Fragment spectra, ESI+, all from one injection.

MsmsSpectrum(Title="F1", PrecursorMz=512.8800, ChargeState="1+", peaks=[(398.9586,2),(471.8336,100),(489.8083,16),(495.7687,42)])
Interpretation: Reads as inorganic or metal-containing ion. This scan alone may not settle the call. Confidence 0.77. RT 5.4 min.

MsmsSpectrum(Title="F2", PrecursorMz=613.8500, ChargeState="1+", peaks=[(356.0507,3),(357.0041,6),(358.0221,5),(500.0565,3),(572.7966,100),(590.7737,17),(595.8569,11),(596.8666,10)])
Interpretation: Reads as inorganic or metal-containing ion. This scan alone may not settle the call. Confidence 0.78. RT 5.4 min.

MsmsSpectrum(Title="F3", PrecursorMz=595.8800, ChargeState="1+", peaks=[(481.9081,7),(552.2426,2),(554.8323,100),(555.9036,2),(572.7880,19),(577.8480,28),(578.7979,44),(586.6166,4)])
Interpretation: Reads as inorganic or metal-containing ion. This scan alone may not settle the call. Confidence 0.78. RT 5.5 min.

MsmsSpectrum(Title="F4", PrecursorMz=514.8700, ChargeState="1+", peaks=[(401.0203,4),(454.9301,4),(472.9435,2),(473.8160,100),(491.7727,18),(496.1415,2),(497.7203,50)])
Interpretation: Reads as inorganic or metal-containing ion. This scan alone may not settle the call. Confidence 0.66. RT 5.5 min.

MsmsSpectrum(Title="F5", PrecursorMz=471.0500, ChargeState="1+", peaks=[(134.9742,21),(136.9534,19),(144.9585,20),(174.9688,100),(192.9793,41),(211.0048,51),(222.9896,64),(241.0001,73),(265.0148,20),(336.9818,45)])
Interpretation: Candidate ion formulas, none certain: C18H19N2O9S2+ 0.11. RT 5.6 min.

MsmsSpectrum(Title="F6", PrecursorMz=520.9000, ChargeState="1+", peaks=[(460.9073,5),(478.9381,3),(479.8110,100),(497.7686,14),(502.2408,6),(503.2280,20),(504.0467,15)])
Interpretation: Reads as inorganic or metal-containing ion. This scan alone may not settle the call. Confidence 0.78. RT 5.6 min.

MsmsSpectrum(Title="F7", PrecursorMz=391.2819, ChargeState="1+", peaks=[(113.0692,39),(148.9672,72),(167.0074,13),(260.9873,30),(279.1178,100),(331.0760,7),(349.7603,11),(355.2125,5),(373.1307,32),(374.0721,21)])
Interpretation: Ion formula probably C24H39O4+. This scan alone may not settle the call. Some main peaks are unassigned, so the spectrum may be mixed. RT 5.7 min.

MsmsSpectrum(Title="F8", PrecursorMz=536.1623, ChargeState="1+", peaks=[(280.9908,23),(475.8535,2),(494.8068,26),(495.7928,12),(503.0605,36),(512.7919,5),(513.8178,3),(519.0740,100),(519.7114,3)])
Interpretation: Reads as siloxane background ion. This scan alone may not settle the call. Confidence 0.93. RT 5.7 min.

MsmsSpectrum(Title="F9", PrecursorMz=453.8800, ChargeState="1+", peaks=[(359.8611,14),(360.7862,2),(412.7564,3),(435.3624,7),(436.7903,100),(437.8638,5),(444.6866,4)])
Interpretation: Reads as inorganic or metal-containing ion. This scan alone may not settle the call. Confidence 0.74. RT 5.7 min.

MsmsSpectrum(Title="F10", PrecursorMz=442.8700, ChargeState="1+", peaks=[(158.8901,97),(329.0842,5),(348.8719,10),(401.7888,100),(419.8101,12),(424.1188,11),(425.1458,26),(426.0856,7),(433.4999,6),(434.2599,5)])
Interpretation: Reads as inorganic or metal-containing ion. This scan alone may not settle the call. Confidence 0.78. RT 5.8 min.

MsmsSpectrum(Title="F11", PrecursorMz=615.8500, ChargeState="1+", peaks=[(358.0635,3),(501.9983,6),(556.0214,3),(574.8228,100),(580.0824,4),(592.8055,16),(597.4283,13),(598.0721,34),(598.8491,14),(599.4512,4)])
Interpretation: Reads as inorganic or metal-containing ion. This scan alone may not settle the call. Confidence 0.78. RT 5.9 min.

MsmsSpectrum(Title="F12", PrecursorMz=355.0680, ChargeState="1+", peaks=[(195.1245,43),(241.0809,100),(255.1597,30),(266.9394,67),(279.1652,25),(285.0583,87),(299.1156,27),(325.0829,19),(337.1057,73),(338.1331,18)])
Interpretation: Reads as siloxane background ion. This scan alone may not settle the call. Confidence 0.93. RT 6.0 min.

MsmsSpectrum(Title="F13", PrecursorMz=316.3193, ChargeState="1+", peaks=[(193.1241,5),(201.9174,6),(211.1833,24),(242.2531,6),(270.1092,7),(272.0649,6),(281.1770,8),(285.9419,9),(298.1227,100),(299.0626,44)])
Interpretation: Ion formula probably C19H42NO2+. Some main peaks are unassigned, so the spectrum may be mixed. RT 6.1 min.

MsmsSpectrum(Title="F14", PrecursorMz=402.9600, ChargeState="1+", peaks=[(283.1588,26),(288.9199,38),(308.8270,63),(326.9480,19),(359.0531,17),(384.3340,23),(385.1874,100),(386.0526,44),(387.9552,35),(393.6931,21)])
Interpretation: Reads as inorganic or metal-containing ion. This scan alone may not settle the call. Confidence 0.57. RT 6.2 min.

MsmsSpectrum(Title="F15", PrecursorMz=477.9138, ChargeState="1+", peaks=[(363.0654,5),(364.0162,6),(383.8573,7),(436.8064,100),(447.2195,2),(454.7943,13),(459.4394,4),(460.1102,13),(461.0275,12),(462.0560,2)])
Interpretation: Reads as inorganic or metal-containing ion. This scan alone may not settle the call. Confidence 0.78. RT 6.3 min.

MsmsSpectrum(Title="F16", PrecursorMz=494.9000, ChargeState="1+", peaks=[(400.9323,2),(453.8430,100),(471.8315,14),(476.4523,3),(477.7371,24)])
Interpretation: Reads as inorganic or metal-containing ion. Confidence 0.80. RT 6.4 min.

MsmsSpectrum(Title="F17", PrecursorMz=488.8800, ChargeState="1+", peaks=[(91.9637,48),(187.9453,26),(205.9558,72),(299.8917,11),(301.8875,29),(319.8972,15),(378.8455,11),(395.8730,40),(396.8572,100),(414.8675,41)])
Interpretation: Reads as inorganic or metal-containing ion. Confidence 0.80. RT 6.4 min.

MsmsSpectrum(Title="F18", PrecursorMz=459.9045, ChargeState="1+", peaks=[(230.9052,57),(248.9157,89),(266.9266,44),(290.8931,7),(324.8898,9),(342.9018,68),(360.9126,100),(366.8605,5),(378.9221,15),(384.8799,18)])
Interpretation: Reads as inorganic or metal-containing ion. Confidence 0.80. RT 6.4 min.

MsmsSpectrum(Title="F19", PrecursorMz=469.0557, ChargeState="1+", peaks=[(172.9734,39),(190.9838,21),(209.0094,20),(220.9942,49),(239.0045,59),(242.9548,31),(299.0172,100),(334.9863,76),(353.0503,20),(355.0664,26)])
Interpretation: Reads as metal adduct ion. Confidence 0.51. RT 6.5 min.

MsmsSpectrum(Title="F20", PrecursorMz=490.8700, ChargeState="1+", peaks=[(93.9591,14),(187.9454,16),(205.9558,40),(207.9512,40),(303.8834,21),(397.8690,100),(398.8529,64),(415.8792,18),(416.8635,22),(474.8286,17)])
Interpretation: Reads as inorganic or metal-containing ion. Confidence 0.80. RT 6.5 min.

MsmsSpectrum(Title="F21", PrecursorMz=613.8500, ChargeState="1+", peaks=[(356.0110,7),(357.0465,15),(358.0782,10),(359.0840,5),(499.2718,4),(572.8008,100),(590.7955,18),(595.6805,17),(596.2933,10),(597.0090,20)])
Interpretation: Reads as inorganic or metal-containing ion. This scan alone may not settle the call. Confidence 0.78. RT 6.7 min.

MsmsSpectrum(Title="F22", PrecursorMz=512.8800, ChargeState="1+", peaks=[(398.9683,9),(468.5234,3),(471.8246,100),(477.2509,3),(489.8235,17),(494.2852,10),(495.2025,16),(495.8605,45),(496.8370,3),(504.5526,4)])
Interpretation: Reads as inorganic or metal-containing ion. This scan alone may not settle the call. Confidence 0.78. RT 6.7 min.

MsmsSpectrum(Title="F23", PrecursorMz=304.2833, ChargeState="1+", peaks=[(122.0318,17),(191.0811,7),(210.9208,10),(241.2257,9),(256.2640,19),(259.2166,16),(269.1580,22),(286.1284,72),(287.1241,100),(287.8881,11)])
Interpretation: Ion formula probably C17H38NO3+. This scan alone may not settle the call. Some main peaks are unassigned, so the spectrum may be mixed. RT 6.9 min.

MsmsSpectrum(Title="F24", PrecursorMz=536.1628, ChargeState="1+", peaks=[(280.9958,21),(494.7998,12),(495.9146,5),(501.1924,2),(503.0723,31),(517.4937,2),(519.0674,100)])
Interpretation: Reads as siloxane background ion. This scan alone may not settle the call. Confidence 0.93. RT 6.9 min.

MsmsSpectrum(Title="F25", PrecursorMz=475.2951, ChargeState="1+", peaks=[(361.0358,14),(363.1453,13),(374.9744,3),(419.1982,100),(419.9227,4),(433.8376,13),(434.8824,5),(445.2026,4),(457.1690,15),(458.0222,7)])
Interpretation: Ion formula probably C28H44O4P+. This scan alone may not settle the call. Some main peaks are unassigned, so the spectrum may be mixed. RT 7.0 min.

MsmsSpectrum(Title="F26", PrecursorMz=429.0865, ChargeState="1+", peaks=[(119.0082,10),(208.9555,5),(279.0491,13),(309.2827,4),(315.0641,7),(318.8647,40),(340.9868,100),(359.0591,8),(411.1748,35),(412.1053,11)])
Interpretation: Reads as siloxane background ion. This scan alone may not settle the call. Confidence 0.93. RT 7.0 min.

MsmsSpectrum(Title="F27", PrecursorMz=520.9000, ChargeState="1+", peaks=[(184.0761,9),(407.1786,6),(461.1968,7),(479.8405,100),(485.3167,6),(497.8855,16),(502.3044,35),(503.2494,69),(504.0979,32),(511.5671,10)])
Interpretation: Reads as inorganic or metal-containing ion. This scan alone may not settle the call. Confidence 0.78. RT 7.0 min.

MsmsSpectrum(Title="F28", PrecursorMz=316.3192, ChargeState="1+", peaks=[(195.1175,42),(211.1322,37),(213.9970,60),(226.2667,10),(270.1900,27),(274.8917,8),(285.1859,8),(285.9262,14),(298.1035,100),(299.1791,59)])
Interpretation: Ion formula probably C19H42NO2+. Some main peaks are unassigned, so the spectrum may be mixed. RT 7.1 min.

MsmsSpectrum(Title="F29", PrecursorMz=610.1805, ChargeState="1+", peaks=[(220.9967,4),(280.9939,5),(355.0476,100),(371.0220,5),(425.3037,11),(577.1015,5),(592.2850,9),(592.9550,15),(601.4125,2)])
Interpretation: Reads as siloxane background ion. This scan alone may not settle the call. Confidence 0.93. RT 7.1 min.

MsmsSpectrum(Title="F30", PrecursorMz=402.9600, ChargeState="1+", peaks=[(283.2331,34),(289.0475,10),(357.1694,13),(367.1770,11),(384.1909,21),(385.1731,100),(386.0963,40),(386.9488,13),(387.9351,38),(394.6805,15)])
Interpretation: Reads as inorganic or metal-containing ion. This scan alone may not settle the call. Confidence 0.61. RT 7.2 min.

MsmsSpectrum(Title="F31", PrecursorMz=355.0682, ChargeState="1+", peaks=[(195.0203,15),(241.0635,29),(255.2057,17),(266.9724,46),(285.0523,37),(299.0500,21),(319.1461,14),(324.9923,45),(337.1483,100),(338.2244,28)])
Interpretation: Reads as siloxane background ion. This scan alone may not settle the call. Confidence 0.93. RT 7.2 min.

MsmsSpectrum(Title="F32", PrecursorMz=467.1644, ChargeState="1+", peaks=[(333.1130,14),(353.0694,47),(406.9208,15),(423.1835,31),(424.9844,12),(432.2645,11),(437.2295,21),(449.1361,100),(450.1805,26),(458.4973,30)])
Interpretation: Ion formula probably C24H28NaO8+. This scan alone may not settle the call. Some main peaks are unassigned, so the spectrum may be mixed. RT 7.3 min.

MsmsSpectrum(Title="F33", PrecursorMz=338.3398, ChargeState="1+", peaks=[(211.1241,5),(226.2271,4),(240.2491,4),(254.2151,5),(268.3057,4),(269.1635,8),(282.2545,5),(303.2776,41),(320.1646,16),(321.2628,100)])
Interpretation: Ion formula probably C22H44NO+. This scan alone may not settle the call. Some main peaks are unassigned, so the spectrum may be mixed. RT 7.5 min.

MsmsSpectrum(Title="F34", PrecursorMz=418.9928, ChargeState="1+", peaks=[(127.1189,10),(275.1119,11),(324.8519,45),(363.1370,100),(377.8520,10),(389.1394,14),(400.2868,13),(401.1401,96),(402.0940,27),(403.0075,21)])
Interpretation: Reads as inorganic or metal-containing ion. This scan alone may not settle the call. Confidence 0.77. RT 7.6 min.

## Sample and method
Sample origin: Homo sapiens
MS platform: LTQ Orbitrap Velos
Preparation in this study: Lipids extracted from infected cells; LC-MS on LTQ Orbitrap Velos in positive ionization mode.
Run details: treatment: mock infection; strain: 2B4; material: cells; dose: MOI 5; method: lipidomics, positive ionization, LTQ Orbitrap Velos; time: 36 h post-infection
Study: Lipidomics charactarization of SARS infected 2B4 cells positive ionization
